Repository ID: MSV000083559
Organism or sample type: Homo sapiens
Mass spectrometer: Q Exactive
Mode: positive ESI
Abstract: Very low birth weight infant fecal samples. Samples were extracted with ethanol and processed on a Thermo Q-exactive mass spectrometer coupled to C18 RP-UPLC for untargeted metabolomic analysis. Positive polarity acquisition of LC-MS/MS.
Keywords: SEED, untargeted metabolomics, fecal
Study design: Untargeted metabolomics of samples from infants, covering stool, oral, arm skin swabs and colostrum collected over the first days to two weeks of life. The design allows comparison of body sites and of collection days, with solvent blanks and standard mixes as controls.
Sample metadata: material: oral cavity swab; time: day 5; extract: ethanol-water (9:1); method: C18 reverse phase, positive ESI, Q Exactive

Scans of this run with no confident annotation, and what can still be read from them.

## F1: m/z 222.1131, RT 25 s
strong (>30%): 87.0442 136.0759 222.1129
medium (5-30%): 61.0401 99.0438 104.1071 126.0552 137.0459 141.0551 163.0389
Ion C12H16NO3+, likely [M+H]+ of C12H15NO3; structure open. Estimated probability 0.81.
Peaks:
87.0442: C4H7O2+
99.0438: C5H7O2+
126.0552: C6H8NO2+ (C6H8O lost)
136.0759: C8H10NO+ (C4H6O2 lost)
141.0551: C7H9O3+ (C5H7N lost)
163.0389: C9H7O3+ (C3H9N lost)
222.1129: C12H16NO3+ precursor

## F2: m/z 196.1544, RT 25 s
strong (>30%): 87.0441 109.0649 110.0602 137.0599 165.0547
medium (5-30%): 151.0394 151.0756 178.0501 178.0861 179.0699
Ion formula C8H22NO4+; adduct and structure open. This scan alone may not settle the call. Some main peaks are unassigned, so the spectrum may be mixed.

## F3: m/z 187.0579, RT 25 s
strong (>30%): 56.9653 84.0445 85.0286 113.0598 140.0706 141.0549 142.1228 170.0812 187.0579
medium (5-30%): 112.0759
Low-mass fragments fit 84.0445 C4H6NO+. No confident formula. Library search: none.

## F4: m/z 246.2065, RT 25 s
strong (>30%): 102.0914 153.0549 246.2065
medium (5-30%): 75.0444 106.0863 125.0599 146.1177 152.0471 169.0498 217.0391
Best ion formula, uncertain: C13H28NO3+. Estimated probability 0.59.
Peaks:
75.0444: C3H7O2+
125.0599: C7H9O2+
246.2065: C13H28NO3+ precursor

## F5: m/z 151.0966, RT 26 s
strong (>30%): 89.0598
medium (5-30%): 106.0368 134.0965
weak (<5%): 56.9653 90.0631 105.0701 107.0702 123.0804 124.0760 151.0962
Ion C6H15O4+, likely [M+H]+ of C6H14O4; structure open. This scan alone may not settle the call. Estimated probability 0.84.
Peaks:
89.0598: C4H9O2+ (C2H6O2 lost)
151.0962: C6H15O4+ precursor
Possible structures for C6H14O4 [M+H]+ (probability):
Triethylene glycol, OCCOCCOCCO, p=0.44
not listed, p=0.56

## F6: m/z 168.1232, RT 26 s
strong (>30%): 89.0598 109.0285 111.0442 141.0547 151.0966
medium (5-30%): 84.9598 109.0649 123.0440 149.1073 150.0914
Tentatively Triethylene glycol, OCCOCCOCCO (C6H14O4, [M+NH4]+). Some main peaks are unassigned, so the spectrum may be mixed.

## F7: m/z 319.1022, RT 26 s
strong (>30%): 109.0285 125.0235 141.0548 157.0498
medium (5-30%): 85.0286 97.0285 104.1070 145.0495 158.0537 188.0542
Neutral losses: C6H10O5 to 157.0498. Low-mass fragments fit 157.0498 C7H9O4+, 141.0548 C7H9O3+, 125.0235 C6H5O3+, 109.0285 C6H5O2+, 104.1070 C5H14NO+, 97.0285 C5H5O2+, 85.0286 C4H5O2+. No confident formula. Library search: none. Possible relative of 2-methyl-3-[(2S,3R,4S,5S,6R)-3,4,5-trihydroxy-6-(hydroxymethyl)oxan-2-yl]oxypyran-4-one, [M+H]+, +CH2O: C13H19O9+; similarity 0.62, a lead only.

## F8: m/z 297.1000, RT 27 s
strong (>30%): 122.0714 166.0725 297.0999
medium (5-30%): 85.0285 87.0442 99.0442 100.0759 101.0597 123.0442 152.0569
Low-mass fragments fit 123.0442 C7H7O2+, 122.0714 C6H8N3+, 101.0597 C5H9O2+, 100.0759 C5H10NO+, 99.0442 C5H7O2+, 87.0442 C4H7O2+, 85.0285 C4H5O2+. No confident formula. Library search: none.

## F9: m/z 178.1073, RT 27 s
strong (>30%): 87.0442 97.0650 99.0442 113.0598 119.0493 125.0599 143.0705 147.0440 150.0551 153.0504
Ion formula C7H16NO4+; adduct and structure open. Estimated probability 0.93.
Peaks:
87.0442: C4H7O2+ (C3H9NO2 lost)
97.0650: C6H9O+ (CH7NO3 lost)
99.0442: C5H7O2+ (C2H9NO2 lost)
113.0598: C6H9O2+ (CH7NO2 lost)
125.0599: C7H9O2+ (2 H2O + NH3 lost)
143.0705: C7H11O3+ (H2O + NH3 lost)

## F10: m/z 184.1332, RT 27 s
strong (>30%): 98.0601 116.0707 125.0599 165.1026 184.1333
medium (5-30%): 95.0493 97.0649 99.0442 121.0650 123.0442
Ion C10H18NO2+, likely [M+H]+ of C10H17NO2; structure open. Estimated probability 0.88.
Peaks:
95.0493: C6H7O+ (C4H11NO lost)
97.0649: C6H9O+ (C4H9NO lost)
98.0601: C5H8NO+ (C5H10O lost)
99.0442: C5H7O2+ (C5H11N lost)
116.0707: C5H10NO2+ (C5H8 lost)
121.0650: C8H9O+ (C2H9NO lost)
125.0599: C7H9O2+ (C3H9N lost)
184.1333: C10H18NO2+ precursor

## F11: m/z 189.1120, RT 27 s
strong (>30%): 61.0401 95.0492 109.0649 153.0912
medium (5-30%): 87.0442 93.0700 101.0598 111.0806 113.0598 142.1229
Ion C9H17O4+, likely [M+H]+ of C9H16O4; structure open. Estimated probability 0.79.
Peaks:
87.0442: C4H7O2+
93.0700: C7H9+ (C2H8O4 lost)
95.0492: C6H7O+ (C3H10O3 lost)
101.0598: C5H9O2+ (C4H8O2 lost)
109.0649: C7H9O+ (C2H8O3 lost)
111.0806: C7H11O+ (C2H6O3 lost)
113.0598: C6H9O2+ (C3H8O2 lost)
153.0912: C9H13O2+ (2 H2O lost)

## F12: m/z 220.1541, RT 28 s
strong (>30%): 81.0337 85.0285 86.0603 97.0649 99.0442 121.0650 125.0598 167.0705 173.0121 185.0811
Best ion formula, uncertain: C10H22NO4+. This scan alone may not settle the call. Estimated probability 0.87.
Peaks:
81.0337: C5H5O+
85.0285: C4H5O2+
97.0649: C6H9O+
99.0442: C5H7O2+
121.0650: C8H9O+ (C2H13NO3 lost)
125.0598: C7H9O2+ (C3H13NO2 lost)

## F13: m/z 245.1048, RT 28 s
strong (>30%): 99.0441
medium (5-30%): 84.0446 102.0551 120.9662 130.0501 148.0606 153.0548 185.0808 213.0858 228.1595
Low-mass fragments fit 102.0551 C4H8NO2+, 99.0441 C5H7O2+, 84.0446 C4H6NO+. No confident formula. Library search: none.

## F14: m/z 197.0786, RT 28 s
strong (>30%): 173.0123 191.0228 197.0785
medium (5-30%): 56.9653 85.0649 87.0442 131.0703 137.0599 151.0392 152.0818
Best ion formula, uncertain: C8H14NaO4+. This scan alone may not settle the call.

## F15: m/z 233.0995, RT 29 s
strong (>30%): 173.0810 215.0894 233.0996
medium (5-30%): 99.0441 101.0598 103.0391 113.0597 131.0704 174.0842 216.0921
Best ion formula, uncertain: C8H18NaO6+. Estimated probability 0.56.
Peaks:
99.0441: C5H7O2+
101.0598: C5H9O2+
103.0391: C4H7O3+
113.0597: C6H9O2+
131.0704: C6H11O3+
173.0810: C8H13O4+ (H5NaO2 lost)
215.0894: C8H16NaO5+ (H2O lost)
233.0996: C8H18NaO6+ precursor

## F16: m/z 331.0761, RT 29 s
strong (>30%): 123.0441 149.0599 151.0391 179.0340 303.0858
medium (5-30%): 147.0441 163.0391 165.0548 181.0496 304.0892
Low-mass fragments fit 123.0441 C7H7O2+. Ranked ion formulas (unconfirmed): C12H15N2O9+ (score 0.12, explains 79%). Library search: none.

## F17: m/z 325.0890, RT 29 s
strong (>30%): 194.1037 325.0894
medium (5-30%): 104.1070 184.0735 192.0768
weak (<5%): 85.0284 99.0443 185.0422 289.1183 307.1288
Best ion formula, uncertain: C13H18NaO8+.

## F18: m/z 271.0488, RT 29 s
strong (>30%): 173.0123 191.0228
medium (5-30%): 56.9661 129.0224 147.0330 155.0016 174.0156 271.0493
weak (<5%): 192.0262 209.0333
Likely metal adduct ion. Estimated probability 0.67.

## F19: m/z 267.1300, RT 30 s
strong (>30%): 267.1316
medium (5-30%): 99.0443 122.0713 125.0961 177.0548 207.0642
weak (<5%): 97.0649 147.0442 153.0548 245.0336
Best ion formula, uncertain: C11H20N2NaO4+. Another ion of the same compound would help confirm this. Estimated probability 0.72.
Peaks:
97.0649: C6H9O+
99.0443: C5H7O2+
147.0442: C9H7O2+
153.0548: C8H9O3+
267.1316: C11H20N2NaO4+ precursor

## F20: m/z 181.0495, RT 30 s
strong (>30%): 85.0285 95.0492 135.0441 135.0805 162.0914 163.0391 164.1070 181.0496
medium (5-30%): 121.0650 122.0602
Ion C9H9O4+, likely [M+H]+ of C9H8O4; structure open.

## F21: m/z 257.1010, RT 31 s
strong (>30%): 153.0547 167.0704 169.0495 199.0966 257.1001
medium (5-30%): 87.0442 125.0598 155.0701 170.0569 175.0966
Neutral losses: C5H8O4 to 125.0598. Low-mass fragments fit 153.0547 C8H9O3+, 125.0598 C7H9O2+, 87.0442 C4H7O2+. No confident formula. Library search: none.

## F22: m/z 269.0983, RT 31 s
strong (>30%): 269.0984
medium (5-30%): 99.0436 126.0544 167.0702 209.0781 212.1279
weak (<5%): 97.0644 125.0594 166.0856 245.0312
Neutral losses: C2H4O2 to 209.0781. No confident formula. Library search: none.

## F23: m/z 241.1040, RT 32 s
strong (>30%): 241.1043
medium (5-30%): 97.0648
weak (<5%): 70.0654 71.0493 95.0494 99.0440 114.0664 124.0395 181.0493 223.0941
Neutral losses: H2O to 223.0941. Ranked ion formulas (unconfirmed): C8H13N6O3+ (score 0.54, explains 74%). If right, neutral C8H12N6O3, [M+H]+. Under C8H13N6O3+: fragment formulas: 223.0941 C8H11N6O2+, 114.0664 C4H8N3O+, 71.0493 C4H7O+, 70.0654 C4H8N+. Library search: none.

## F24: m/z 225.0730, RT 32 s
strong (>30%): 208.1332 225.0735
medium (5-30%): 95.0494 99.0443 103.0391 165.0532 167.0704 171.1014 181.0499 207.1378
Ion C9H14NaO5+, likely [M+Na]+ of C9H14O5; structure open. This scan alone may not settle the call. Estimated probability 0.73.
Peaks:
95.0494: C6H7O+
99.0443: C5H7O2+
103.0391: C4H7O3+
165.0532: C7H10NaO3+ (C2H4O2 lost)
167.0704: C9H11O3+ (H3NaO2 lost)
225.0735: C9H14NaO5+ precursor

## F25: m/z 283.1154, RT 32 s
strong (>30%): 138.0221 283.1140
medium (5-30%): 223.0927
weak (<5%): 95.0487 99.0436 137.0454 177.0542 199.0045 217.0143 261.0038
Best ion formula, uncertain: C12H20NaO6+. This scan alone may not settle the call.

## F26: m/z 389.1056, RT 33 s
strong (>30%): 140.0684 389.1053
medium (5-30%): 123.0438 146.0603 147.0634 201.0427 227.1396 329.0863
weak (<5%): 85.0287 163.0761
Ion formula C14H22NaO11+; adduct and structure open. Another ion of the same compound would help confirm this.

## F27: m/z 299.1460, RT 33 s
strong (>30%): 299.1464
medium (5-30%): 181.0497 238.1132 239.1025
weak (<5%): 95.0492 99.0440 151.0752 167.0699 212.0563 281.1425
Best ion formula, uncertain: C13H24NaO6+. This scan alone may not settle the call.

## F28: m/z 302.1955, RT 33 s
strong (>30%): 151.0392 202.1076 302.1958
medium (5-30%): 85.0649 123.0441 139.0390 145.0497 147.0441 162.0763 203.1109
Best ion formula, uncertain: C15H28NO5+. Estimated probability 0.56.
Peaks:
85.0649: C5H9O+
123.0441: C7H7O2+
139.0390: C7H7O3+
145.0497: C6H9O4+
147.0441: C9H7O2+
151.0392: C8H7O3+
162.0763: C6H12NO4+
202.1076: C9H16NO4+
302.1958: C15H28NO5+ precursor
Possible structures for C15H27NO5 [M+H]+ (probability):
CC1(C)CC(O)CC(C)(C)N1CCOC(=O)CCC(=O)O, p=0.22
CC1(C)CC(O)CC(C)(C)N1CCOC(=O)CCOC=O, p=0.08
not listed, p=0.70

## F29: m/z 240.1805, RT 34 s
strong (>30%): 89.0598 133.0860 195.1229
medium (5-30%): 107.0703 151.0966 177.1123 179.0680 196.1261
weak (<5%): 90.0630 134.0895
Likely 3,6,9,12-Tetraoxatetradecan-1-ol, CCOCCOCCOCCOCCO (C10H22O5, [M+NH4]+). Estimated probability 0.73.
Peaks:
89.0598: C4H9O2+
107.0703: C4H11O3+ from *OCCOCCO
151.0966: C6H15O4+ from *OCCOCCOCCO
177.1123: C8H17O4+ (C2H9NO lost)
195.1229: C8H19O5+ (C2H7N lost)
Possible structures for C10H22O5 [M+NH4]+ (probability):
3,6,9,12-Tetraoxatetradecan-1-ol, CCOCCOCCOCCOCCO, p=0.73
not listed, p=0.27

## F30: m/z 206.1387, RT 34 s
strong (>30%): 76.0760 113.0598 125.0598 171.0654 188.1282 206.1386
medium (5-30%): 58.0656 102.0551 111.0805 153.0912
[M+H]+ of C9H19NO4; probably Dexpanthenol, CC(C)(CO)C(O)C(=O)NCCCO or a near isomer. Estimated probability 0.76.
Peaks:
58.0656: C3H8N+
76.0760: C3H10NO+
102.0551: C4H8NO2+
111.0805: C7H11O+ (C2H9NO3 lost)
113.0598: C6H9O2+ (C3H11NO2 lost)
125.0598: C7H9O2+ (C2H11NO2 lost)
153.0912: C9H13O2+ (2 H2O + NH3 lost)
188.1282: C9H18NO3+ (H2O lost)
206.1386: C9H20NO4+ precursor
Possible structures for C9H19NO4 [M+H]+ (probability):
Dexpanthenol, CC(C)(CO)C(O)C(=O)NCCCO, p=0.35
CC(C)(CO)C(O)C(=O)OCCCN (in silico), p=0.03
not listed, p=0.62
